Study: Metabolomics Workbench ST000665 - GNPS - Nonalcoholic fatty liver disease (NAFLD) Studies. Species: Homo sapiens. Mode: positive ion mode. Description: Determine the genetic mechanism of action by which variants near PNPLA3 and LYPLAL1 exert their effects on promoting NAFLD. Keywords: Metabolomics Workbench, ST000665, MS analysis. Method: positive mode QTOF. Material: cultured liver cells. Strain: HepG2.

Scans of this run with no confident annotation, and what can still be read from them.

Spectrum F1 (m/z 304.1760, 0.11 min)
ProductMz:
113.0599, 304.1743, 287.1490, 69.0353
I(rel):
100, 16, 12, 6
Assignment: Tentatively C=C(C)C(=O)OCCOCCOCCOC(=O)C(=C)C or a related isomer (C14H22O6, [M+NH4]+). Confidence 0.52.
Structure candidates for C14H22O6 [M+NH4]+, most likely first: C=C(C)C(=O)OCCOCCOCCOC(=O)C(=C)C, p=0.47; not listed, p=0.53
Peak assignments: m/z 113.0599 C6H9O2+; m/z 287.1490 C14H23O6+; m/z 304.1743 C14H26NO6+ (precursor)

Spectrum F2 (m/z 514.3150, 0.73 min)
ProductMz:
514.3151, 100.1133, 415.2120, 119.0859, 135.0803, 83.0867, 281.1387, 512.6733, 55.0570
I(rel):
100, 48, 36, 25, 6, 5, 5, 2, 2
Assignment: Small ions: 119.0859 C9H11+, 100.1133 C6H14N+, 83.0867 C6H11+. Candidate ion formulas, none certain: C30H44NO6+ (score 0.36, explains 91%).

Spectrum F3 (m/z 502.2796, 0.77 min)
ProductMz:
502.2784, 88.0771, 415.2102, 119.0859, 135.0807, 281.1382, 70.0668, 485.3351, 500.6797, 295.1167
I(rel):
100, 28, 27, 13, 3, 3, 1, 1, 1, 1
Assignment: Small ions: 119.0859 C9H11+, 88.0771 C4H10NO+. Candidate ion formulas, none certain: C28H40NO7+ (score 0.22, explains 87%).

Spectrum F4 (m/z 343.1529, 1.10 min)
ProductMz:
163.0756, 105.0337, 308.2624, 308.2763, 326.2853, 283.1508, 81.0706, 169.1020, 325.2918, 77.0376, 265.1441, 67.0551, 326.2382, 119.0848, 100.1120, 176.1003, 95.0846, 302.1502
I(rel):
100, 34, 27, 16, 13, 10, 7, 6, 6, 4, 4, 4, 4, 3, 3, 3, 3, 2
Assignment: [M+H]+ of C20H22O5; best candidate, uncertain: Di(propylene glycol) dibenzoate, CC(COCC(C)OC(=O)c1ccccc1)OC(=O)c1ccccc1. Confidence 0.51.
Structure candidates for C20H22O5 [M+H]+, most likely first: Di(propylene glycol) dibenzoate, CC(COCC(C)OC(=O)c1ccccc1)OC(=O)c1ccccc1, p=0.51; 2-(2-benzoyloxypropoxy)propyl benzoate, CC(COC(=O)c1ccccc1)OCC(C)OC(=O)c1ccccc1, p=0.08; 3-(3-benzoyloxypropoxy)propyl benzoate, O=C(OCCCOCCCOC(=O)c1ccccc1)c1ccccc1, p=0.07; not listed, p=0.34
Peak assignments: m/z 77.0376 C6H5+; m/z 81.0706 C6H9+; m/z 105.0337 C7H5O+; m/z 163.0756 C10H11O2+; m/z 169.1020 C13H13+

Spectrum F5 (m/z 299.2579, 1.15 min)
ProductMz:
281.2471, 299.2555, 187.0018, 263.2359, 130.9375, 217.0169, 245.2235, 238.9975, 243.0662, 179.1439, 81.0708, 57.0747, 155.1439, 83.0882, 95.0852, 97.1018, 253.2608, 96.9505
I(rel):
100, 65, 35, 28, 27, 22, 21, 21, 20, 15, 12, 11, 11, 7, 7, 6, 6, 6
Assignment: Small ions: 97.1018 C7H13+, 81.0708 C6H9+.

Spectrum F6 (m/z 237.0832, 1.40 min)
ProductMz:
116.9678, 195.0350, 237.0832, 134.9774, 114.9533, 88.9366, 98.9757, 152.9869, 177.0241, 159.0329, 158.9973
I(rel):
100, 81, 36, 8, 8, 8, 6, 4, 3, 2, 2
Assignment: Reads as calcium adduct ion (CaC8H21O3S+). Confidence 0.93.

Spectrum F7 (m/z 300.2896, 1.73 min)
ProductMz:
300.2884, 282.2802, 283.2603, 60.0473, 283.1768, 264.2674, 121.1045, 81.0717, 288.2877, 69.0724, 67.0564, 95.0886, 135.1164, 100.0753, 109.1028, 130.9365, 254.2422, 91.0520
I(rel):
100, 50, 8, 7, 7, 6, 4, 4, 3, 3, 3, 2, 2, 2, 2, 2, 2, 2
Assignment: Likely formula C18H37NO2 ([M+H]+, ion C18H38NO2+). Confidence 0.73.
Peak assignments: m/z 100.0753 C5H10NO+; m/z 135.1164 C10H15+; m/z 264.2674 C18H34N+; m/z 282.2802 C18H36NO+; m/z 300.2884 C18H38NO2+ (precursor)

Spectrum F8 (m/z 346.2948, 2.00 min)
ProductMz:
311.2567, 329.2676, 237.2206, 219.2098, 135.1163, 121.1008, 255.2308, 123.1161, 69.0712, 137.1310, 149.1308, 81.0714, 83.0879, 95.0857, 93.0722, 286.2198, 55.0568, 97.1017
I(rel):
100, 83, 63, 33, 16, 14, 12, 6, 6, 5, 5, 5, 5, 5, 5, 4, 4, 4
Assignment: Likely formula C19H36O4 ([M+NH4]+, ion C19H40NO4+). Confidence 0.98.
Peak assignments: m/z 69.0712 C5H9+; m/z 81.0714 C6H9+; m/z 95.0857 C7H11+; m/z 121.1008 C9H13+; m/z 123.1161 C9H15+; m/z 135.1163 C10H15+; m/z 219.2098 C16H27+; m/z 237.2206 C16H29O+; m/z 255.2308 C16H31O2+; m/z 311.2567 C19H35O3+; m/z 329.2676 C19H37O4+

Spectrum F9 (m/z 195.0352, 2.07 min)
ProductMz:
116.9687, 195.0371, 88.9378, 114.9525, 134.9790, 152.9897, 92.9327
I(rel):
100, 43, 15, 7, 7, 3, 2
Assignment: Reads as inorganic or metal-containing ion. Confidence 0.80.

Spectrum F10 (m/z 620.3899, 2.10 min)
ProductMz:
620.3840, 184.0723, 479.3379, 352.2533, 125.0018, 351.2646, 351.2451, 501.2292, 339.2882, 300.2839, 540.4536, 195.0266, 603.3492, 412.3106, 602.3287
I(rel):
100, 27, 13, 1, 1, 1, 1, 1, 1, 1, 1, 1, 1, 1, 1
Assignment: Candidate ion formulas, none certain: C31H59NO9P+ (score 0.23, explains 78%).

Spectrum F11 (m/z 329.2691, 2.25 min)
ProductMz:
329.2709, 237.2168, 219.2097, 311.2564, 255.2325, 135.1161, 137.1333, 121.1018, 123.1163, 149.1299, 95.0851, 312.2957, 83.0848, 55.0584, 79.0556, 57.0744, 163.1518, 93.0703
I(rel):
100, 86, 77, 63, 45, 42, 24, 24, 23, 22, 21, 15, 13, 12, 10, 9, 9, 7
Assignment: Composition C19H37O4+; not identified further. Confidence 1.00.
Peak assignments: m/z 79.0556 C6H7+; m/z 83.0848 C6H11+; m/z 93.0703 C7H9+; m/z 95.0851 C7H11+; m/z 121.1018 C9H13+; m/z 123.1163 C9H15+; m/z 135.1161 C10H15+; m/z 137.1333 C10H17+; m/z 219.2097 C16H27+; m/z 255.2325 C16H31O2+; m/z 311.2564 C19H35O3+; m/z 329.2709 C19H37O4+ (precursor)

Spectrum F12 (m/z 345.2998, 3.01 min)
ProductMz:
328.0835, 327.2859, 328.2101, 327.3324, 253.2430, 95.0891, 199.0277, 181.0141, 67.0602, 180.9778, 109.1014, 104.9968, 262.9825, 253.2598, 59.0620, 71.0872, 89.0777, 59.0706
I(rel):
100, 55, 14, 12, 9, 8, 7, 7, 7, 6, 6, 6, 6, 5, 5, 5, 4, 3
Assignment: Tentative composition C20H41O4+. A better scan would help confirm this.

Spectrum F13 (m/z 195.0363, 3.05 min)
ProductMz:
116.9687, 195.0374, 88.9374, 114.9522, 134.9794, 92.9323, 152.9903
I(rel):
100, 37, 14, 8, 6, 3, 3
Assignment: Reads as inorganic or metal-containing ion. Confidence 0.80.

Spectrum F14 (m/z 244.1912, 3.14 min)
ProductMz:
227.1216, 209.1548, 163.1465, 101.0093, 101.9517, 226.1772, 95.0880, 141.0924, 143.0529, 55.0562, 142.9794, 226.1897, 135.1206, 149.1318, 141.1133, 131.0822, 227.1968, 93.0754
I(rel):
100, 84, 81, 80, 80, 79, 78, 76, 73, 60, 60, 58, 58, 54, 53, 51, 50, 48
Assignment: Losses from the precursor: H2O + NH3 to 209.1548. Small ions: 141.0924 C8H13O2+.

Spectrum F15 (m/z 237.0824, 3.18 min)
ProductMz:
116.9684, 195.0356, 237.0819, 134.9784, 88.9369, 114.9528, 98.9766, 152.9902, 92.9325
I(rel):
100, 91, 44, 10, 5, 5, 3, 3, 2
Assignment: Reads as calcium adduct ion (CaC8H21O3S+). Confidence 0.93.

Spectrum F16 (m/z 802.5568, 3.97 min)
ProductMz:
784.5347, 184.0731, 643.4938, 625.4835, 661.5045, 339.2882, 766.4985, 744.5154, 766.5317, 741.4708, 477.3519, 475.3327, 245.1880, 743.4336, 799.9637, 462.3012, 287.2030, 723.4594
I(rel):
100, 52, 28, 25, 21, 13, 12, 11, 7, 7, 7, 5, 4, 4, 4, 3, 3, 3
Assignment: Tentative composition C43H81NO10P+. Confidence 0.52.
Peak assignments: m/z 184.0731 C5H15NO4P+; m/z 339.2882 C21H39O3+; m/z 477.3519 C29H50O3P+; m/z 661.5045 C40H69O7+; m/z 744.5154 C40H75NO9P+

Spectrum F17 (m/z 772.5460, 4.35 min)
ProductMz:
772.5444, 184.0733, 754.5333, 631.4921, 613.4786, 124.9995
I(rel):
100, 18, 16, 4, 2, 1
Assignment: Tentatively the lipid PC 34:3;O (C42H78NO9P, [M+H]+). This ion alone may not settle the call. Confidence 0.55.
Peak assignments: m/z 184.0733 C5H15NO4P+; m/z 631.4921 C39H67O6+; m/z 754.5333 C42H77NO8P+; m/z 772.5444 C42H79NO9P+ (precursor)

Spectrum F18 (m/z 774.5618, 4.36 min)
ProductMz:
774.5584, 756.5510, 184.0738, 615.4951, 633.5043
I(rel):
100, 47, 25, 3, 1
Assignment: Likely the lipid PC 34:2;O (C42H80NO9P, [M+H]+). Confidence 0.75.
Peak assignments: m/z 184.0738 C5H15NO4P+; m/z 756.5510 C42H79NO8P+; m/z 774.5584 C42H81NO9P+ (precursor)

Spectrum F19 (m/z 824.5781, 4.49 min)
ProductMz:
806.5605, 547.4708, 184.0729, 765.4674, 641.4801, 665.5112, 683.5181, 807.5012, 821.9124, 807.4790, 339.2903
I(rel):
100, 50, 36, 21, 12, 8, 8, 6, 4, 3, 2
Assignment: Tentative composition C46H83NO9P+.

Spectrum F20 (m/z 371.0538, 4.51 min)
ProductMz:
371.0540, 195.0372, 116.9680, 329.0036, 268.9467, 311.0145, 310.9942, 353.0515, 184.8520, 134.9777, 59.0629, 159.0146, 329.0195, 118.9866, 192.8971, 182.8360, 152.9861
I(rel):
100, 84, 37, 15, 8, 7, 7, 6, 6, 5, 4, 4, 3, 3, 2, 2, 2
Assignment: Reads as metal adduct ion. A better scan would help confirm this. Confidence 0.76.

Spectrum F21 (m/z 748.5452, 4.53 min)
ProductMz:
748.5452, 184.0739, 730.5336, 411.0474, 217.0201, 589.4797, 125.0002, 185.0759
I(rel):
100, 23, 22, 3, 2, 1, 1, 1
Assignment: Tentative composition C40H79NO9P+. Confidence 0.65.
Peak assignments: m/z 184.0739 C5H15NO4P+; m/z 730.5336 C40H77NO8P+; m/z 748.5452 C40H79NO9P+ (precursor)

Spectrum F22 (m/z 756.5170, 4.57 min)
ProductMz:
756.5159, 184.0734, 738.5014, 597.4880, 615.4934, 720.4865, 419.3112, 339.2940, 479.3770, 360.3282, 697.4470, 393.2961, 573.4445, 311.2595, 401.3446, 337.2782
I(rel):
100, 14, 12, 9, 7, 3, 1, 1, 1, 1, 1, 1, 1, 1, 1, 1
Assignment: Tentative composition C41H75NO9P+. Confidence 0.62.
Peak assignments: m/z 184.0734 C5H15NO4P+; m/z 311.2595 C19H35O3+; m/z 360.3282 C24H42NO+; m/z 479.3770 C29H51O5+; m/z 573.4445 C36H62O3P+; m/z 615.4934 C39H68O3P+; m/z 697.4470 C38H66O9P+; m/z 756.5159 C41H75NO9P+ (precursor)

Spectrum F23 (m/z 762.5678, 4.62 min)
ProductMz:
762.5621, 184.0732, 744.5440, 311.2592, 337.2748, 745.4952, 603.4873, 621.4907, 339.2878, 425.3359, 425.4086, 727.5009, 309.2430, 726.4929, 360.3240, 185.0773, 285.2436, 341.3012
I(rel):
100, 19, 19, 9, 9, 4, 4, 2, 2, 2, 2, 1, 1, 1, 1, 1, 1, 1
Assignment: Tentatively the lipid PS O-35:1 (C41H80NO9P, [M+H]+). A better scan would help confirm this. Confidence 0.59.
Peak assignments: m/z 184.0732 C5H15NO4P+; m/z 309.2430 C19H33O3+; m/z 311.2592 C19H35O3+; m/z 337.2748 C21H37O3+; m/z 339.2878 C21H39O3+; m/z 762.5621 C41H81NO9P+ (precursor)

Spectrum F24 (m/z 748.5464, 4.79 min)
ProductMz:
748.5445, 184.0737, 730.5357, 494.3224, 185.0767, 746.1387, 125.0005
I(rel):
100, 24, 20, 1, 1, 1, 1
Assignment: Tentative composition C40H79NO9P+. Confidence 0.65.
Peak assignments: m/z 184.0737 C5H15NO4P+; m/z 730.5357 C40H77NO8P+; m/z 748.5445 C40H79NO9P+ (precursor)

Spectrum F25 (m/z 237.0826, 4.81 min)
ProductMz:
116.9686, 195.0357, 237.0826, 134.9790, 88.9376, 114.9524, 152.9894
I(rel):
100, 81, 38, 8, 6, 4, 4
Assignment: Reads as calcium adduct ion (CaC8H21O3S+). Confidence 0.93.
